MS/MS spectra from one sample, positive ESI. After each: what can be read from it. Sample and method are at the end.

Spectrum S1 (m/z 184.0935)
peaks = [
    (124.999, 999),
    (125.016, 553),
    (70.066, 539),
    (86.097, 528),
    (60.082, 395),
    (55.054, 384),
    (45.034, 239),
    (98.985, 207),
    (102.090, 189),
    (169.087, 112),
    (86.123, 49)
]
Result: Ion formula C7H15NNaO3+; adduct and structure open. Another ion of the same compound would help confirm this.

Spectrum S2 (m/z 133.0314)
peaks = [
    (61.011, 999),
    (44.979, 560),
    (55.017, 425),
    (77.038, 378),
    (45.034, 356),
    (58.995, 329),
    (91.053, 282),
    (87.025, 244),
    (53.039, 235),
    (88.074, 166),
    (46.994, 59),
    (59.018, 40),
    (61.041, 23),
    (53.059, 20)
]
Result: Ion C5H9O2S+, likely [M+H]+ of C5H8O2S; structure open. Estimated probability 0.85.
Assigned peaks: 61.011 = C2H5S+ (C3H4O2 lost); 58.995 = C2H3S+ (C3H6O2 lost); 55.017 = C3H3O+ (C2H6OS lost); 53.039 = C4H5+ (CH4O2S lost); 46.994 = CH3S+ (C4H6O2 lost); 45.034 = C2H5O+ (C3H4OS lost); 44.979 = CHS+ (C4H8O2 lost)

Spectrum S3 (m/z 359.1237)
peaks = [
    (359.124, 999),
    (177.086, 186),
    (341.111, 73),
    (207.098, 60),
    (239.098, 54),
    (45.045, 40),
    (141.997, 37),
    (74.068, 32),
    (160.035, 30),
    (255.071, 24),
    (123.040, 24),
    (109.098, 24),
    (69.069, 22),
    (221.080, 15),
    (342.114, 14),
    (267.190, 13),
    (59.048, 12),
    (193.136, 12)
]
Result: By mass alone: 69.069 C5H9+, 59.048 C3H7O+.

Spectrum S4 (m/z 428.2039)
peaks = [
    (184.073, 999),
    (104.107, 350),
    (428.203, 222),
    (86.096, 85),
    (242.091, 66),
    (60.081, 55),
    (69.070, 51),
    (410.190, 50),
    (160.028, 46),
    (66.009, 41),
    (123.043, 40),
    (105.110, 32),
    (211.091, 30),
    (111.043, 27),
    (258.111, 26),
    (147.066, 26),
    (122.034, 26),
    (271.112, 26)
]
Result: Probably LPC 9:1;O2, C17H34NO9P, as [M+H]+. Estimated probability 0.75.
Assigned peaks: 428.203 = C17H35NO9P+ (precursor); 184.073 = C5H15NO4P+; 104.107 = C5H14NO+; 86.096 = C5H12N+; 69.070 = C5H9+; 60.081 = C3H10N+

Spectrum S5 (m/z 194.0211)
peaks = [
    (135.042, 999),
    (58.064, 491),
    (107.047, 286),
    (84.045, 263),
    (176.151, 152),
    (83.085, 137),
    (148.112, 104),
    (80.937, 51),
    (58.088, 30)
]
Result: No confident match or formula.

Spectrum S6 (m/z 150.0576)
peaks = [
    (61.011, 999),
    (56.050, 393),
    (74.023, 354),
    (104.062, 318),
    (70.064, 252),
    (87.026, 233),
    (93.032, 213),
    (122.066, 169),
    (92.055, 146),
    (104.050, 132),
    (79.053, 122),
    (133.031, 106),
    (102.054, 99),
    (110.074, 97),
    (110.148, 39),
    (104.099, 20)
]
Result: [M+H]+ of C5H11NO2S; a weak lead is Methionine, CSCCC(N)C(=O)O or something close to it. Likely class: Carboxylic acids and derivatives. Estimated probability 0.60.
Assigned peaks: 133.031 = C5H9O2S+ (NH3 lost); 102.054 = C4H8NO2+ (CH4S lost); 87.026 = C4H7S+ (CH5NO2 lost); 74.023 = C2H4NO2+ (C3H8S lost); 70.064 = C4H8N+ (CH4O2S lost); 61.011 = C2H5S+ (C3H7NO2 lost); 56.050 = C3H6N+ (C2H6O2S lost)
Structure candidates for C5H11NO2S [M+H]+, most likely first: Methionine, CSCCC(N)C(=O)O: 39%; other: 61%

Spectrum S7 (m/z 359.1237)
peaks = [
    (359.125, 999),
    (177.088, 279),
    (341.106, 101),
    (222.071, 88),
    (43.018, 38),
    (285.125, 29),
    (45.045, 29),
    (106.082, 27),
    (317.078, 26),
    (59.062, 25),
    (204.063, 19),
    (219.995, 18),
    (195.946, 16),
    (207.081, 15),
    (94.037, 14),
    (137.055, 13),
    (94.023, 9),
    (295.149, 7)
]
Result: Precursor loses C2H2O3 to 285.125. By mass alone: 43.018 C2H3O+.

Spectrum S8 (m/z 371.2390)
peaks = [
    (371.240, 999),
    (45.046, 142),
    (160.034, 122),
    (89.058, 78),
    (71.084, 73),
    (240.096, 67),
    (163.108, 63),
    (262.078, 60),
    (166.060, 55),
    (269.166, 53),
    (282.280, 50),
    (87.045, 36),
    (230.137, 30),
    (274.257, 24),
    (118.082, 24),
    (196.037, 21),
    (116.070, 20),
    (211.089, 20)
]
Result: By mass alone: 116.070 C5H10NO2+, 87.045 C4H7O2+.

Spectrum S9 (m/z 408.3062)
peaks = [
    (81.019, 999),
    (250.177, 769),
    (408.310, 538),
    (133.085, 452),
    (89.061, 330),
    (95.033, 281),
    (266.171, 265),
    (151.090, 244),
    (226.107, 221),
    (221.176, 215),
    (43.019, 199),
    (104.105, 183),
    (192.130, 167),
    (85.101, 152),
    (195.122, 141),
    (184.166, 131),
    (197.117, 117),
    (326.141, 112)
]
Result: By mass alone: 89.061 C4H9O2+, 85.101 C6H13+, 43.019 C2H3O+. Possible markers: 89.061 (polyethylene glycol unit).

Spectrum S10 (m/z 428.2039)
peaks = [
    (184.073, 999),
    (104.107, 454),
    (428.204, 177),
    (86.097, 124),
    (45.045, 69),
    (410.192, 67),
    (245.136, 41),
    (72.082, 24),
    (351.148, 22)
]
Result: Probably LPC 9:1;O2, C17H34NO9P, as [M+H]+. Estimated probability 0.76.
Assigned peaks: 428.204 = C17H35NO9P+ (precursor); 410.192 = C17H33NO8P+ (H2O lost); 184.073 = C5H15NO4P+; 104.107 = C5H14NO+; 86.097 = C5H12N+

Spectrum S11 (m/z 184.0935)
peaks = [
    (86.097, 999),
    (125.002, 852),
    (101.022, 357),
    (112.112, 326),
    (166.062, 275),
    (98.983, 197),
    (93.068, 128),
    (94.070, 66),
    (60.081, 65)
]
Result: By mass alone: 112.112 C7H14N+, 86.097 C5H12N+, 60.081 C3H10N+. Possible markers: 86.097 (leucine or isoleucine immonium).

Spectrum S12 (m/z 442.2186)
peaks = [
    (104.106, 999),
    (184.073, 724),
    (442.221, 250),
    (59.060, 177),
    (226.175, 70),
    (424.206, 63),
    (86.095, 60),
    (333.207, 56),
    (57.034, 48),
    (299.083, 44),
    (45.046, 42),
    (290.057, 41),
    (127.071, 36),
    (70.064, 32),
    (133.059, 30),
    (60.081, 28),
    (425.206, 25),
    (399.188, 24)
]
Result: By mass alone: 104.106 C5H14NO+, 59.060 C2H7N2+. Possible markers: 104.106 (choline).

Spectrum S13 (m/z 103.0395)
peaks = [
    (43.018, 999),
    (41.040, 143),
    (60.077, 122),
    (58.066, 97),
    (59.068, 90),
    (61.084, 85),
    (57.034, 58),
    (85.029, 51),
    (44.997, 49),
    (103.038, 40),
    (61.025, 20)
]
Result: Ion formula probably C4H7O3+. May be an in-source fragment. Estimated probability 0.89.
Assigned peaks: 103.038 = C4H7O3+ (precursor); 85.029 = C4H5O2+ (H2O lost); 57.034 = C3H5O+ (CH2O2 lost); 44.997 = CHO2+ (C3H6O lost); 43.018 = C2H3O+ (C2H4O2 lost)

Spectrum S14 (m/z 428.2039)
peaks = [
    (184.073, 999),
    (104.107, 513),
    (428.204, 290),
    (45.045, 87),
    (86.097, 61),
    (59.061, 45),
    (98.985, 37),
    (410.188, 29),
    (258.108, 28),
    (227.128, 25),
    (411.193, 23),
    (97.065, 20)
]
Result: Probably LPC 9:1;O2, C17H34NO9P, as [M+H]+. Estimated probability 0.75.
Assigned peaks: 428.204 = C17H35NO9P+ (precursor); 184.073 = C5H15NO4P+; 104.107 = C5H14NO+; 86.097 = C5H12N+

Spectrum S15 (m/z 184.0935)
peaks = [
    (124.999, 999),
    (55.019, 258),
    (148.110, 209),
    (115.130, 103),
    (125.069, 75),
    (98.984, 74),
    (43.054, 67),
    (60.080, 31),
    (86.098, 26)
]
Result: By mass alone: 43.054 C3H7+.

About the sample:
Species: Homo sapiens
MS platform: 6545 Q-TOF LC/MS
Study: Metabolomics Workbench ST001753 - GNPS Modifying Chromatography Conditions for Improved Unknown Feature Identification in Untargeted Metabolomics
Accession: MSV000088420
